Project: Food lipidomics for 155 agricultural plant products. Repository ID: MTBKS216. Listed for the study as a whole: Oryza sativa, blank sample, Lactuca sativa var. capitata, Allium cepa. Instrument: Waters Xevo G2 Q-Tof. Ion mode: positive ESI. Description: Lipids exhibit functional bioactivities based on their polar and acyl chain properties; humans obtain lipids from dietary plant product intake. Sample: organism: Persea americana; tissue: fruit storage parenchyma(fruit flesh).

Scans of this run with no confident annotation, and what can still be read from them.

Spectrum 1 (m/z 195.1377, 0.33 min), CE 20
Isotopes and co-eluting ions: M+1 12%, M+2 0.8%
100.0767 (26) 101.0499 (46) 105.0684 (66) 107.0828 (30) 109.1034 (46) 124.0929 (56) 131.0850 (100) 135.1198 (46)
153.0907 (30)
Likely formula C12H18O2 ([M+H]+, ion C12H19O2+). Some main peaks are unassigned, so the spectrum may be mixed.

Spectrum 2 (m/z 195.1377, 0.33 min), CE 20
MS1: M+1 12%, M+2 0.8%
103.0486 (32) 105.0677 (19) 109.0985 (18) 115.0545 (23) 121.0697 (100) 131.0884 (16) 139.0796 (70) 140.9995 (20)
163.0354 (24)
Tentative composition C12H19O2+. Some main peaks are unassigned, so the spectrum may be mixed.

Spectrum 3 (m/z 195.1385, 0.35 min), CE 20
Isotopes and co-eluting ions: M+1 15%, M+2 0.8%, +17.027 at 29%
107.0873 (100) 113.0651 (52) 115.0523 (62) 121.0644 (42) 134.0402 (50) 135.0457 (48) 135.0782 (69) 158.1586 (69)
The ion is C12H19O2+. This scan alone may not settle the call. Some main peaks are unassigned, so the spectrum may be mixed.

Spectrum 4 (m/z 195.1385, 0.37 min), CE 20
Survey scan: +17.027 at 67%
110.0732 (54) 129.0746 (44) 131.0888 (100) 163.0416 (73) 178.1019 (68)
The ion is C12H19O2+. This scan alone may not settle the call. Some main peaks are unassigned, so the spectrum may be mixed.

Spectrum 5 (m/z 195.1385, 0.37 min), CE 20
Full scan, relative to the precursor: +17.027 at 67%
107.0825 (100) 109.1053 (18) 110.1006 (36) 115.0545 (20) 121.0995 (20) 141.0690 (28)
The ion is C12H19O2+. This scan alone may not settle the call. Some main peaks are unassigned, so the spectrum may be mixed.

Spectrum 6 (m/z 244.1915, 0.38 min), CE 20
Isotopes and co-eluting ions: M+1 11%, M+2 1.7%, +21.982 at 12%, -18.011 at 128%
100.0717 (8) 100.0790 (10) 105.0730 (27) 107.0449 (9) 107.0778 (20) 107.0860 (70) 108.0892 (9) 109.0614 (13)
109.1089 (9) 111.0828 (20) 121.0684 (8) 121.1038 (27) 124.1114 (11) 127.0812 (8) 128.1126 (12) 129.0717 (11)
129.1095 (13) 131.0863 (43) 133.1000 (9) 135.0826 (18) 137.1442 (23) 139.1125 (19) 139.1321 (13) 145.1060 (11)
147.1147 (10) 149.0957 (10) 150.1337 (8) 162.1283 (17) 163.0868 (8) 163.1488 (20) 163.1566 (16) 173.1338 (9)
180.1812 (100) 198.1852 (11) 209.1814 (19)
Tentative composition C13H26NO3+. This scan alone may not settle the call. Some main peaks are unassigned, so the spectrum may be mixed.

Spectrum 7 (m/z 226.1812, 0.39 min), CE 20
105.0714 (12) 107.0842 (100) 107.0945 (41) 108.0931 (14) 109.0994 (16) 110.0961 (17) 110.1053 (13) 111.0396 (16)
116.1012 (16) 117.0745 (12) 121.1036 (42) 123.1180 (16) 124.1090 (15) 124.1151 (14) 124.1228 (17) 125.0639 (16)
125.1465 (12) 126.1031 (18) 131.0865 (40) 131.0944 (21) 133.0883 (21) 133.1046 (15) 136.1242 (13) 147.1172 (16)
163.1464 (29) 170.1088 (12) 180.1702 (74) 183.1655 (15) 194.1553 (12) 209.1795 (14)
Neutral losses: CH4O to 194.1553. By mass alone: 110.0961 C7H12N+. No formula scored well. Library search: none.

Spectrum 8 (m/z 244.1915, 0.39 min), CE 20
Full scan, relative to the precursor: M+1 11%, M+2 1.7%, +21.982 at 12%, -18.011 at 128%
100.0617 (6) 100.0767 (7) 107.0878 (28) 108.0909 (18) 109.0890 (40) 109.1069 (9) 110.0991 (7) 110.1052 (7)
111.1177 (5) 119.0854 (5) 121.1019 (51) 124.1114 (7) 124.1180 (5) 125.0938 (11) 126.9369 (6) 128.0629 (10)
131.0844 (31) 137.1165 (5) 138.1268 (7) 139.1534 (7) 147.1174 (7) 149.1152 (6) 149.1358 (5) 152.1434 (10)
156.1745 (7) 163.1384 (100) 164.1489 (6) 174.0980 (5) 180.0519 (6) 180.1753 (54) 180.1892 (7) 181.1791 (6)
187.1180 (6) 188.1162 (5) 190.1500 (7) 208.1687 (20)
Tentative composition C13H26NO3+. This scan alone may not settle the call.

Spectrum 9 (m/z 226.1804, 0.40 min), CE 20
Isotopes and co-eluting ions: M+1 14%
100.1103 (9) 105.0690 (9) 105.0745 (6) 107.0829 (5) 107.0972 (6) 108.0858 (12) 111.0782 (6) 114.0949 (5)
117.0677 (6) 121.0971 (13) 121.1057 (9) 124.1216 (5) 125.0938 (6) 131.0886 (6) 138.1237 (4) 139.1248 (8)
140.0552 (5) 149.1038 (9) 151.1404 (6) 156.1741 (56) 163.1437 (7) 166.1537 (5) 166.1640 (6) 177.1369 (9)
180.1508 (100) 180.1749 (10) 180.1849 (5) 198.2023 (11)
Tentative composition C13H24NO2+. Another ion of the same compound would help confirm this.
Peaks: 105.0690 C8H9+; 156.1741 C10H22N+ (C3H2O2 lost); 180.1749 C12H22N+ (CH2O2 lost)

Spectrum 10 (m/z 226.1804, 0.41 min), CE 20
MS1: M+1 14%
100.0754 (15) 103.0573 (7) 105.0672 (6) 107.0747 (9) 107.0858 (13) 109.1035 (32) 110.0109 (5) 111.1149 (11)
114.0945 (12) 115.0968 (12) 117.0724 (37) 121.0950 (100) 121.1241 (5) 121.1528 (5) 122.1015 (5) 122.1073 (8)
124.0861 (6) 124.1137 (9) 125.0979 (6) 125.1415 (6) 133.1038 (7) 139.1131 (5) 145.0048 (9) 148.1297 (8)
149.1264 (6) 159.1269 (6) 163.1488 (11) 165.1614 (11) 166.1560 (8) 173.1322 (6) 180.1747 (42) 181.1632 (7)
Tentative composition C13H24NO2+. Another ion of the same compound would help confirm this. Some main peaks are unassigned, so the spectrum may be mixed.

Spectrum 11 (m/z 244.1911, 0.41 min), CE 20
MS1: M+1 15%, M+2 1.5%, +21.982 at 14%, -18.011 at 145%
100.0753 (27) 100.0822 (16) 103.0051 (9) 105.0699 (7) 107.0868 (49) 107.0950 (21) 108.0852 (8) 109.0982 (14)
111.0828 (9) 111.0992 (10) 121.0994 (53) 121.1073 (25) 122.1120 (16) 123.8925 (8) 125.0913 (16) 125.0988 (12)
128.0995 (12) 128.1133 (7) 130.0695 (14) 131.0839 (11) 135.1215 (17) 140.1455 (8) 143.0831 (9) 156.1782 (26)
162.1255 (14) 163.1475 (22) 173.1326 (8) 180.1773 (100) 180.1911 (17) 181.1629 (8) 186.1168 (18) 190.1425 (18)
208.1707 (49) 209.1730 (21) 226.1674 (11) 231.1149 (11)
Tentative composition C13H26NO3+. This scan alone may not settle the call. Some main peaks are unassigned, so the spectrum may be mixed.

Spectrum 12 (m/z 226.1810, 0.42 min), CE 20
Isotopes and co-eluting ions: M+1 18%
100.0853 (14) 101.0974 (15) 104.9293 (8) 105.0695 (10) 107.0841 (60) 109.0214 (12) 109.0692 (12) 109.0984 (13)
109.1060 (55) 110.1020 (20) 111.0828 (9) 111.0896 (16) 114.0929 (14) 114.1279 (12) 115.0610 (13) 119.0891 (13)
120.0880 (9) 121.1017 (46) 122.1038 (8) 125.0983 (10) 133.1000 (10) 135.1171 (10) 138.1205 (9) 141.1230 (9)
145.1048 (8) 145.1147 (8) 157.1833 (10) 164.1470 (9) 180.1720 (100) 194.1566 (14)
Tentative composition C13H24NO2+. Another ion of the same compound would help confirm this.

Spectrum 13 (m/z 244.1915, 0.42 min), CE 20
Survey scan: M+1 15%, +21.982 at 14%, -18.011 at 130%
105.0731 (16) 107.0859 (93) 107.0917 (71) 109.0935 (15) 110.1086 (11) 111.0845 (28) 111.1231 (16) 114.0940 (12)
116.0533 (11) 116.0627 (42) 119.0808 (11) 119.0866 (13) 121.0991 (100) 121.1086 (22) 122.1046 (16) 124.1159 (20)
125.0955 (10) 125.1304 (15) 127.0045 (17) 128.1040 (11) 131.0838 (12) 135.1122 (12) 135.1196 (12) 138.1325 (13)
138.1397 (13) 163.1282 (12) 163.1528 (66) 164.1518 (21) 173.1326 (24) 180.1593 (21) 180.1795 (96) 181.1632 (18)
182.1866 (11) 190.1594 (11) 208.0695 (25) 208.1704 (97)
Tentative composition C13H26NO3+. This scan alone may not settle the call. Some main peaks are unassigned, so the spectrum may be mixed.

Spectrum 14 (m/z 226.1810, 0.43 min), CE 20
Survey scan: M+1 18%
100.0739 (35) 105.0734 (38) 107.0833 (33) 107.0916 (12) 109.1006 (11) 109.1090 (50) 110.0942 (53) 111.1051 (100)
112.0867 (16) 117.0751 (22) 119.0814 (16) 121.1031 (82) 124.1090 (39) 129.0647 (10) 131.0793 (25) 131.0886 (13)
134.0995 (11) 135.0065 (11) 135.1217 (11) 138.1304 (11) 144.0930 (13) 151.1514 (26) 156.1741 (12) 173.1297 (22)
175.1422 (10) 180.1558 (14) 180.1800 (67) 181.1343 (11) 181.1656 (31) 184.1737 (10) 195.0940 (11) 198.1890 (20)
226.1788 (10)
Tentative composition C13H24NO2+. The call may need more than this one scan. Some main peaks are unassigned, so the spectrum may be mixed.

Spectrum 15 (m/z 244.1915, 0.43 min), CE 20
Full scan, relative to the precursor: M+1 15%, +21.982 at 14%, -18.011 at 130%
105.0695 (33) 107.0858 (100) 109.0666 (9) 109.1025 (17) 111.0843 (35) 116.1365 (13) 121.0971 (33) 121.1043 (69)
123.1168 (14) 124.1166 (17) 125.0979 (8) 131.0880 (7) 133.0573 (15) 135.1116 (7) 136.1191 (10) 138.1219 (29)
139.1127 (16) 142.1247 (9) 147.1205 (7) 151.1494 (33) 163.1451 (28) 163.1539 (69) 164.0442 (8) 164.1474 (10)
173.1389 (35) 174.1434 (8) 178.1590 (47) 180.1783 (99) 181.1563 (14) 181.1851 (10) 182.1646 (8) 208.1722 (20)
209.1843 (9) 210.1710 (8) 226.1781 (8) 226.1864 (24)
Tentative composition C13H26NO3+. This scan alone may not settle the call. Some main peaks are unassigned, so the spectrum may be mixed.

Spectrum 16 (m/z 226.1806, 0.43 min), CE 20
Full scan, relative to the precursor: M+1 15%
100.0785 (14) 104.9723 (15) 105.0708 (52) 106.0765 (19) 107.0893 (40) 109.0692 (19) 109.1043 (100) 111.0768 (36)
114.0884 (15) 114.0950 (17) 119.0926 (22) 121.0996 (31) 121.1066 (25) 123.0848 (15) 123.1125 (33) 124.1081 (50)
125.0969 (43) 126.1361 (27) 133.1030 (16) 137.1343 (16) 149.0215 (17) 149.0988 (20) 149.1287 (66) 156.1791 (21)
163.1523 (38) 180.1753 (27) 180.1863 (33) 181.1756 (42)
Tentative composition C13H24NO2+. The call may need more than this one scan. Some main peaks are unassigned, so the spectrum may be mixed.
